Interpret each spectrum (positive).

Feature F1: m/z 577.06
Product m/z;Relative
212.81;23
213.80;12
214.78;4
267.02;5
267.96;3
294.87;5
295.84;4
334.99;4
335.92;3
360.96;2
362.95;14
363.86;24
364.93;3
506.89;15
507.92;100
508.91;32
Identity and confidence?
Likely inorganic or metal-containing ion. Estimated probability 0.65. RT 687 s.

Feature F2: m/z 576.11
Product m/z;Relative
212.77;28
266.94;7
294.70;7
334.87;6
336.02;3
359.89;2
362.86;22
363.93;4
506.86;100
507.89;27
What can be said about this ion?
Likely inorganic or metal-containing ion. Estimated probability 0.65. RT 692 s.

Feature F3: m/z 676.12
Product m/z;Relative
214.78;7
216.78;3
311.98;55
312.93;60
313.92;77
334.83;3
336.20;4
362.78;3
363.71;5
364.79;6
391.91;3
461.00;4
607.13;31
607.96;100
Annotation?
Likely inorganic or metal-containing ion. Estimated probability 0.65. RT 698 s.

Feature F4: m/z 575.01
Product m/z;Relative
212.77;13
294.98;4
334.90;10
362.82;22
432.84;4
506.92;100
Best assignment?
Likely inorganic or metal-containing ion. Estimated probability 0.65. RT 794 s.

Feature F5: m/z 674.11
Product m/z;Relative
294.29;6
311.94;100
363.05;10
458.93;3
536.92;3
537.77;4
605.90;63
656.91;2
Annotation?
Likely inorganic or metal-containing ion. Estimated probability 0.65. RT 813 s.

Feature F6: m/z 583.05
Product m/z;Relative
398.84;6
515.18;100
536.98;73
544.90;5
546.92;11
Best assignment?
Likely inorganic or metal-containing ion. Estimated probability 0.65. RT 937 s.

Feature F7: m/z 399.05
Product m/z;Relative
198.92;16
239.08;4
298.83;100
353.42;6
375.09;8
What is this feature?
Likely inorganic or metal-containing ion. Estimated probability 0.65. RT 960 s.

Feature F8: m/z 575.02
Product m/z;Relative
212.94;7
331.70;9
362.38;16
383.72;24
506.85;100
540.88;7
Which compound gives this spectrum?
Likely inorganic or metal-containing ion. Estimated probability 0.65. RT 1037 s.

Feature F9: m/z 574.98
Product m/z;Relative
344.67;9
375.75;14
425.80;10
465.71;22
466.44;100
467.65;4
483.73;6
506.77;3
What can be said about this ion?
Likely inorganic or metal-containing ion. Estimated probability 0.65. RT 1081 s.

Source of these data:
Organism or sample type: Microcystis aeruginosa
Instrument: LCQ Classic
Study design: Metabolic profiles of Microcystis aeruginosa strains that produce or do not produce microcystin were compared. Runs are labelled MT, NT and WT with three replicates each, measured in duplicate injections.
Project: Microcystis aeruginosa
Repository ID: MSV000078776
